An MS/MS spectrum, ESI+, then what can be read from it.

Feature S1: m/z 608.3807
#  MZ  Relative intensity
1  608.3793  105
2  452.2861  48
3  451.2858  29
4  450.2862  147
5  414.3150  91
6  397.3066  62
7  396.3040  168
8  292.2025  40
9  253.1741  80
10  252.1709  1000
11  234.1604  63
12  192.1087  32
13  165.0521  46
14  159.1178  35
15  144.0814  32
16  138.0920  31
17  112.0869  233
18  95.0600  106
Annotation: Small ions: 112.0869 C5H10N3+, 95.0600 C5H7N2+. Eluted at 402 s.

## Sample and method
MS platform: maXis
Run type: standard
Material: synthetic N-acyl amide mixture from C20:3 fatty acid
Method: LC-MS/MS positive mode, maXis Q-ToF
Dataset: Synthetic mixtures of acyl amides
Keywords: acyl amides, lipid
MassIVE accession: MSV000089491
